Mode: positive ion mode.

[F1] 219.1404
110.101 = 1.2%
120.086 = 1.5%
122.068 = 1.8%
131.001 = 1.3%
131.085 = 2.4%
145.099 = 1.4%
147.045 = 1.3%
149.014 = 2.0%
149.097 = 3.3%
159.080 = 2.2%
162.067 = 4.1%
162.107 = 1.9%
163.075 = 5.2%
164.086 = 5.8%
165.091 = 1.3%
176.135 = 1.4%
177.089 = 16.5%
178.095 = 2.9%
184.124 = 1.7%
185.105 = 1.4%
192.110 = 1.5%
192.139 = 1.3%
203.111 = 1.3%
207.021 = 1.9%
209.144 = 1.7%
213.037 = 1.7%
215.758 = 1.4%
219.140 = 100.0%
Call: Best ion formula, uncertain: C14H19O2+. A better scan would help confirm this. Observed at 199 s.

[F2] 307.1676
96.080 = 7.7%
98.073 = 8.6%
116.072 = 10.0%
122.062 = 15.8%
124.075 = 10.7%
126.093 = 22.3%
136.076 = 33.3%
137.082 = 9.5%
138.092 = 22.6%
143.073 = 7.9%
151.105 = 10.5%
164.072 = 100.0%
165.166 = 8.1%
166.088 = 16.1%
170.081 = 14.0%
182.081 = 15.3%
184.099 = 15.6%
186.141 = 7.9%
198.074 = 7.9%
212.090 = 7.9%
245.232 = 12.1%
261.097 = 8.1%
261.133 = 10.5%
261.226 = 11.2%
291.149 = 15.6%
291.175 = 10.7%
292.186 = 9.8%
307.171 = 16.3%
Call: Best ion formula, uncertain: C16H23N2O4+. A better scan would help confirm this. Observed at 189 s.
Peak formulas, by exact mass: 96.080 C6H10N+; 116.072 C5H10NO2+; 122.062 C7H8NO+; 124.075 C7H10NO+; 126.093 C7H12NO+; 136.076 C8H10NO+; 138.092 C8H12NO+; 164.072 C9H10NO2+; 165.166 C12H21+; 166.088 C9H12NO2+; 170.081 C8H12NO3+; 182.081 C9H12NO3+; 184.099 C9H14NO3+; 212.090 C10H14NO4+ (loss of C6H9N)

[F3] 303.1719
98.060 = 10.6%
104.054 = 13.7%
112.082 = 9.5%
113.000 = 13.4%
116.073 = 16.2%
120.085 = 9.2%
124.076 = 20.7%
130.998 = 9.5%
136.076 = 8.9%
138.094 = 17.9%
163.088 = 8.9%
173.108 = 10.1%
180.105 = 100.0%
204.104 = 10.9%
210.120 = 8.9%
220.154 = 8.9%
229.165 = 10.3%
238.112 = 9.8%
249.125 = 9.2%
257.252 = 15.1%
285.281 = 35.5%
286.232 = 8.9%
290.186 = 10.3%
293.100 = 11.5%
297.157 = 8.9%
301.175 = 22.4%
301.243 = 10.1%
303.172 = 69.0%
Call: Best ion formula, uncertain: C17H23N2O3+. A better scan would help confirm this. Some main peaks are unassigned, so the spectrum may be mixed. Observed at 194 s.

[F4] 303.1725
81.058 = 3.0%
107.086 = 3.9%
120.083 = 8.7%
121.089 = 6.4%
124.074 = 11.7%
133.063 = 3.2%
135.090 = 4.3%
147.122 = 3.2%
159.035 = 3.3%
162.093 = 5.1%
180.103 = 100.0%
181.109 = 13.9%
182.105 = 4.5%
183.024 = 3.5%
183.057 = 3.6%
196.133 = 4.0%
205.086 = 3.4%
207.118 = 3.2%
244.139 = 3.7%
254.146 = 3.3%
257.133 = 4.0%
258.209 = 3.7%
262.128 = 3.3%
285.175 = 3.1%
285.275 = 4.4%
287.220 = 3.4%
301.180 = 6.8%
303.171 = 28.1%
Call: C17H23N2O3+; most likely C17H22N2O3 as [M+H]+. No structure assigned. A better scan would help confirm this. Observed at 191 s.
Peak formulas, by exact mass: 162.093 C10H12NO+; 180.103 C10H14NO2+; 196.133 C11H18NO2+; 303.171 precursor

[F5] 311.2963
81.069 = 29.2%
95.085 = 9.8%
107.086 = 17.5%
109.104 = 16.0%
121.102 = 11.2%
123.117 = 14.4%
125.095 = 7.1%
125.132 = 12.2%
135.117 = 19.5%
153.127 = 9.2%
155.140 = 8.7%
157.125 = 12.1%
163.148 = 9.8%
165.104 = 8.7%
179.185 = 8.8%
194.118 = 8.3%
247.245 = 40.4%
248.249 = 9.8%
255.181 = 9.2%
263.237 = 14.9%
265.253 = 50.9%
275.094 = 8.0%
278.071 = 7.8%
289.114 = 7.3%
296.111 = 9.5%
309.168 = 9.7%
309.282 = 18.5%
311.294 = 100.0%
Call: Probably FA 18:1 ethyl ester, C20H38O2, as [M+H]+. Observed at 196 s.
Peak formulas, by exact mass: 81.069 C6H9+; 95.085 C7H11+; 107.086 C8H11+; 109.104 C8H13+; 121.102 C9H13+; 123.117 C9H15+; 125.095 C8H13O+; 125.132 C9H17+; 135.117 C10H15+; 153.127 C10H17O+; 157.125 C9H17O2+; 163.148 C12H19+; 247.245 C18H31+ (loss of C2H8O2); 263.237 C18H31O+ (loss of C2H8O); 265.253 C18H33O+ (loss of C2H6O); 311.294 precursor

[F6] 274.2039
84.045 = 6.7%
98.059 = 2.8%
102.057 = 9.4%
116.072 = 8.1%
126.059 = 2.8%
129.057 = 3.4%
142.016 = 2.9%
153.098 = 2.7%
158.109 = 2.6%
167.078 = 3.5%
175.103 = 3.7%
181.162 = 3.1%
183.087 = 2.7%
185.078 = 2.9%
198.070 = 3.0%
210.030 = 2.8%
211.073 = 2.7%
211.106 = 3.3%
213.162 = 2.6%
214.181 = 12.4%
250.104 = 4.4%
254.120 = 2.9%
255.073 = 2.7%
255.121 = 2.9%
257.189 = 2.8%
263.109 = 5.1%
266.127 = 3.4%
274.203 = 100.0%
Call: Best ion formula, uncertain: C14H28NO4+. A better scan would help confirm this. Observed at 195 s.

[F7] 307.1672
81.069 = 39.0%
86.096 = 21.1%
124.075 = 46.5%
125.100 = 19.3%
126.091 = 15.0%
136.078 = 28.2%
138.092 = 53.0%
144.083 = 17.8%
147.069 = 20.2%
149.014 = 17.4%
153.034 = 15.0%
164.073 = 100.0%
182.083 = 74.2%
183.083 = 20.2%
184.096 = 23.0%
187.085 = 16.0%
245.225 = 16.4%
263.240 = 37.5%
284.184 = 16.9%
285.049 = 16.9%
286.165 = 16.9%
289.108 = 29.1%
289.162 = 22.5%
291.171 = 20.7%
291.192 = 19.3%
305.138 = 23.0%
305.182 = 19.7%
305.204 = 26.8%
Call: C16H23N2O4+; most likely C16H22N2O4 as [M+H]+. No structure assigned. A better scan would help confirm this. Observed at 190 s.
Peak formulas, by exact mass: 81.069 C6H9+; 86.096 C5H12N+; 124.075 C7H10NO+; 126.091 C7H12NO+; 136.078 C8H10NO+; 138.092 C8H12NO+; 164.073 C9H10NO2+; 182.083 C9H12NO3+; 183.083 C13H11O+; 184.096 C9H14NO3+

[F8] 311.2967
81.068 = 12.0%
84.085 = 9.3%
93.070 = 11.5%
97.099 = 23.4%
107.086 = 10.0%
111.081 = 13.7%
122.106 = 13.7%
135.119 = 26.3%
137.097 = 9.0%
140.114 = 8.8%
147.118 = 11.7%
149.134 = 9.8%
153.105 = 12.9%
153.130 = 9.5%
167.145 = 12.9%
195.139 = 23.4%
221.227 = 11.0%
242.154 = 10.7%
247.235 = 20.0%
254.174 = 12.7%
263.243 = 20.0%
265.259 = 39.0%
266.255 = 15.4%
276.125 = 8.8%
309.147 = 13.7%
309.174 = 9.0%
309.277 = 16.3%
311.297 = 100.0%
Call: Best ion formula, uncertain: C20H39O2+. A better scan would help confirm this. Observed at 193 s.

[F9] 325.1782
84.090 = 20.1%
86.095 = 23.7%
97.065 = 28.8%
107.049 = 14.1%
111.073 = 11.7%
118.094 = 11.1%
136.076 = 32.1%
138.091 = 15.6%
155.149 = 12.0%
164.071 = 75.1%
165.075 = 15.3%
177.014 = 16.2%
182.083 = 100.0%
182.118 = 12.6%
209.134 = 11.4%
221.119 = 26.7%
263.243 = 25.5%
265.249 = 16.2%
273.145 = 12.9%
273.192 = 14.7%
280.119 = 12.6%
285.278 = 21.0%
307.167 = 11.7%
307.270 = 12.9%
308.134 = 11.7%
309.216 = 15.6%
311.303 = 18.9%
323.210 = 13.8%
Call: C16H25N2O5+; most likely C16H24N2O5 as [M+H]+. No structure assigned. A better scan would help confirm this. Observed at 190 s.
Peak formulas, by exact mass: 86.095 C5H12N+; 97.065 C6H9O+; 107.049 C7H7O+; 136.076 C8H10NO+; 138.091 C8H12NO+; 164.071 C9H10NO2+; 182.083 C9H12NO3+; 182.118 C10H16NO2+; 221.119 C13H17O3+; 273.145 C12H21N2O5+ (loss of C4H4); 280.119 C14H18NO5+ (loss of C2H7N); 307.167 C16H23N2O4+ (loss of H2O)

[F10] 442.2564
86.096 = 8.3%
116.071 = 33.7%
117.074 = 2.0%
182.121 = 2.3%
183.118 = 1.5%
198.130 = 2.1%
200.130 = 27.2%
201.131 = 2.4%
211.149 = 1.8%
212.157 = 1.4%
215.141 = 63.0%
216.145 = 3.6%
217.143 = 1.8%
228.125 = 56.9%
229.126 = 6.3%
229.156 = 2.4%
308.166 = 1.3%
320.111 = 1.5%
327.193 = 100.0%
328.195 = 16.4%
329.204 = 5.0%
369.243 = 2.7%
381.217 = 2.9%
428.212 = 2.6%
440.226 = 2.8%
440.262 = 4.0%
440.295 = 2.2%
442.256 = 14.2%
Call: [M+H]+ of C21H35N3O7; a weak lead is COC(=O)CCC(=O)NC(CC(C)C)C(=O)NC(C(=O)N1CCCC1C(=O)O)C(C)C or something close to it. Observed at 203 s.
Peak formulas, by exact mass: 86.096 C5H12N+; 116.071 C5H10NO2+; 200.130 C10H18NO3+; 215.141 C10H19N2O3+; 228.125 C11H18NO4+; 327.193 C16H27N2O5+; 442.256 precursor
Chance of each structure for C21H35N3O7 [M+H]+: COC(=O)CCC(=O)NC(CC(C)C)C(=O)NC(C(=O)N1CCCC1C(=O)O)C(C)C, p=0.11; CC(C)CC(NC(=O)CCCC(=O)O)C(=O)NC(C(=O)N1CCCC1C(=O)O)C(C)C (in silico), p=0.03; something else, p=0.86

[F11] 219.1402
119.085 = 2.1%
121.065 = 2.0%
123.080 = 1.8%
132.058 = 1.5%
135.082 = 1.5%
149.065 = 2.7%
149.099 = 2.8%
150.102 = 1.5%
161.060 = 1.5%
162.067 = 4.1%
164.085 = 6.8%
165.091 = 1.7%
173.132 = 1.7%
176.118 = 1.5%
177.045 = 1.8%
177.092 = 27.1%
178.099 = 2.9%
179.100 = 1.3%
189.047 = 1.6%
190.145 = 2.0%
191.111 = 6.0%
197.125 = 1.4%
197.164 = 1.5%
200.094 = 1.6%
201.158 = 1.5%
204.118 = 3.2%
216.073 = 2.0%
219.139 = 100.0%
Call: Best ion formula, uncertain: C14H19O2+. Observed at 197 s.
Peak formulas, by exact mass: 119.085 C9H11+; 121.065 C8H9O+ (loss of C6H10O); 123.080 C8H11O+ (loss of C6H8O); 135.082 C9H11O+ (loss of C5H8O); 161.060 C10H9O2+ (loss of C4H10); 165.091 C10H13O2+ (loss of C4H6); 173.132 C13H17+ (loss of CH2O2); 177.092 C11H13O2+ (loss of C3H6); 219.139 precursor

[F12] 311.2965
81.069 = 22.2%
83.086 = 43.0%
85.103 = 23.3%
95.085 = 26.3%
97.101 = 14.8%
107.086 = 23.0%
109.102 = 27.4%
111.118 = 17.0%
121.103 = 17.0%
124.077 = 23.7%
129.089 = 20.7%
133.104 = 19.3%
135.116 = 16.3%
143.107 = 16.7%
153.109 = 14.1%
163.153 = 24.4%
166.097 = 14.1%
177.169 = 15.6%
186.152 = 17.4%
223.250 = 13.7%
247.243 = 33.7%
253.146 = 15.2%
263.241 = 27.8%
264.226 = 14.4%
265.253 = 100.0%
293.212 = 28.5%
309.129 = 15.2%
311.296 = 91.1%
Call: Probably FA 18:1 ethyl ester, C20H38O2, as [M+H]+. Observed at 194 s.
Peak formulas, by exact mass: 81.069 C6H9+; 83.086 C6H11+; 85.103 C6H13+; 95.085 C7H11+; 97.101 C7H13+; 107.086 C8H11+; 109.102 C8H13+; 111.118 C8H15+; 121.103 C9H13+; 135.116 C10H15+; 143.107 C8H15O2+; 247.243 C18H31+ (loss of C2H8O2); 263.241 C18H31O+ (loss of C2H8O); 265.253 C18H33O+ (loss of C2H6O); 311.296 precursor

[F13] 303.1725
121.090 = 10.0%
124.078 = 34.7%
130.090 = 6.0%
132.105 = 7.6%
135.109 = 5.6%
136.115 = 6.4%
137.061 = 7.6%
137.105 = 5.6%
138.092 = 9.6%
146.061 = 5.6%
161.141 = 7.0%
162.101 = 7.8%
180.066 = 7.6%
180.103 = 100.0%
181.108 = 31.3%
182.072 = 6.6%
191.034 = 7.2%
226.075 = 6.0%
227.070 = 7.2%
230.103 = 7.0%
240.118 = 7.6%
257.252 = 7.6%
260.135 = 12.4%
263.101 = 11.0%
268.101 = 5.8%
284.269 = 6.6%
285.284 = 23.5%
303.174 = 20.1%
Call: C17H23N2O3+; most likely C17H22N2O3 as [M+H]+. No structure assigned. A better scan would help confirm this. Observed at 193 s.
Peak formulas, by exact mass: 124.078 C7H10NO+; 136.115 C9H14N+; 137.061 C8H9O2+; 138.092 C8H12NO+; 146.061 C9H8NO+; 180.066 C9H10NO3+; 180.103 C10H14NO2+; 303.174 precursor

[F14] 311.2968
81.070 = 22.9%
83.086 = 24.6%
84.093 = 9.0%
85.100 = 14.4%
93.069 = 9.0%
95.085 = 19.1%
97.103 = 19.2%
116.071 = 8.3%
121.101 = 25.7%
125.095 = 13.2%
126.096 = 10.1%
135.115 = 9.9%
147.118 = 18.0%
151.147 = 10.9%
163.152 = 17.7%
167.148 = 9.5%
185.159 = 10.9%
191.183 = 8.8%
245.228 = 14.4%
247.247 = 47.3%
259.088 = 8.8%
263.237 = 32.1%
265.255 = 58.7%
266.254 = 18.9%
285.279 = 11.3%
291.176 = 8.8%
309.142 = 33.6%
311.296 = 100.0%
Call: C20H39O2+; most likely C20H38O2 as [M+H]+. No structure assigned. Observed at 190 s.
Peak formulas, by exact mass: 81.070 C6H9+; 83.086 C6H11+; 85.100 C6H13+; 93.069 C7H9+; 95.085 C7H11+; 97.103 C7H13+; 121.101 C9H13+; 125.095 C8H13O+; 147.118 C11H15+; 245.228 C18H29+ (loss of C2H10O2); 263.237 C18H31O+ (loss of C2H8O); 265.255 C18H33O+ (loss of C2H6O); 285.279 C18H37O2+ (loss of C2H2); 311.296 precursor

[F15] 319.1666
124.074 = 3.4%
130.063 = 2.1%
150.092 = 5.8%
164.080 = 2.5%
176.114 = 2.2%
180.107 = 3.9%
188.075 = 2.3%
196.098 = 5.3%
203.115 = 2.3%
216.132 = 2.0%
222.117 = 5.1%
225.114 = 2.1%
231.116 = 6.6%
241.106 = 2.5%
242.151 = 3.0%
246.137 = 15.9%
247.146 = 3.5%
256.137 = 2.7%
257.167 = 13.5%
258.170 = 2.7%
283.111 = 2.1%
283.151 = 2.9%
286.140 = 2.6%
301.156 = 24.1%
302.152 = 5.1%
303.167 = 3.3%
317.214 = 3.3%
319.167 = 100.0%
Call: Best ion formula, uncertain: C17H23N2O4+. A better scan would help confirm this. Observed at 189 s.
Peak formulas, by exact mass: 150.092 C9H12NO+; 196.098 C10H14NO3+; 225.114 C12H17O4+ (loss of C5H6N2); 231.116 C13H15N2O2+ (loss of C4H8O2); 247.146 C14H19N2O2+ (loss of C3H4O2); 256.137 C16H18NO2+ (loss of CH5NO2); 257.167 C16H21N2O+ (loss of CH2O3); 301.156 C17H21N2O3+ (loss of H2O); 319.167 precursor

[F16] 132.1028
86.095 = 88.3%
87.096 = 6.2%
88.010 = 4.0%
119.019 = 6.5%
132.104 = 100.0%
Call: C6H14NO2+; most likely C6H13NO2 as [M+H]+. No structure assigned. Observed at 192 s.
Peak formulas, by exact mass: 86.095 C5H12N+ (loss of CH2O2); 132.104 precursor
Chance of each structure for C6H13NO2 [M+H]+: Leucine, CC(C)CC(N)C(=O)O, p=0.34; Isoleucine, CCC(C)C(N)C(=O)O, p=0.04; something else, p=0.62

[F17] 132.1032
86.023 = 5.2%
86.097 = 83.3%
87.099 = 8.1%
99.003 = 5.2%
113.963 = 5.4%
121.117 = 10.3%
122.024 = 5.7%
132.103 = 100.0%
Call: C6H14NO2+; most likely C6H13NO2 as [M+H]+. No structure assigned. A better scan would help confirm this. Observed at 190 s.
Peak formulas, by exact mass: 86.097 C5H12N+ (loss of CH2O2); 132.103 precursor
Chance of each structure for C6H13NO2 [M+H]+: Isoleucine, CCC(C)C(N)C(=O)O, p=0.24; Leucine, CC(C)CC(N)C(=O)O, p=0.04; something else, p=0.72

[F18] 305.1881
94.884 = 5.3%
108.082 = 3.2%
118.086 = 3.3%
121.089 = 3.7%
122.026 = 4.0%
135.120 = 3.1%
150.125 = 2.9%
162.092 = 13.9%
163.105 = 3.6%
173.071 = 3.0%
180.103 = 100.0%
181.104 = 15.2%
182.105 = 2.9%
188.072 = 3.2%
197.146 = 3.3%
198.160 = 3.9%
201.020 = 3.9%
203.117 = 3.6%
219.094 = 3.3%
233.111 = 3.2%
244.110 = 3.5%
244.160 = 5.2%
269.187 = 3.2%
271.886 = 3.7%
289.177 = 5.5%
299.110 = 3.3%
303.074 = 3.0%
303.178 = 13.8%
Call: C17H25N2O3+; most likely C17H24N2O3 as [M+H]+. No structure assigned. A better scan would help confirm this. Observed at 201 s.
Peak formulas, by exact mass: 122.026 C6H4NO2+; 162.092 C10H12NO+; 180.103 C10H14NO2+

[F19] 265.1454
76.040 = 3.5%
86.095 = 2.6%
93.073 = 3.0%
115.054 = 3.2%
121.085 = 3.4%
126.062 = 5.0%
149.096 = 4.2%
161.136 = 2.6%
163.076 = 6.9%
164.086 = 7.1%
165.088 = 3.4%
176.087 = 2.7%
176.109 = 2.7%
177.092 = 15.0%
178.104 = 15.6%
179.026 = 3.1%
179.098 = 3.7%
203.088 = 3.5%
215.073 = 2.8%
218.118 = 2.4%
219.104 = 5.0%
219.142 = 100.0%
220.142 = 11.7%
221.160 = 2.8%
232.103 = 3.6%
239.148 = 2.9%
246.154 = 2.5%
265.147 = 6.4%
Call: Best ion formula, uncertain: C15H21O4+. A better scan would help confirm this. Observed at 199 s.
Peak formulas, by exact mass: 149.096 C10H13O+; 163.076 C10H11O2+; 177.092 C11H13O2+ (loss of C4H8O2); 219.104 C13H15O3+ (loss of C2H6O); 219.142 C14H19O2+ (loss of CH2O2); 265.147 precursor

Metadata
Organism: Mus musculus
Mass spectrometer: maXis
Method: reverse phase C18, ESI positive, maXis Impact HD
Extract: ethanol-water (9:1)
Time: 11 months
Genotype: Cd8a knockout
Health: obese, CD8KO
Strain: C57Bl/6
Treatment: high-fat diet
Material: feces
Antibiotics: none
Title: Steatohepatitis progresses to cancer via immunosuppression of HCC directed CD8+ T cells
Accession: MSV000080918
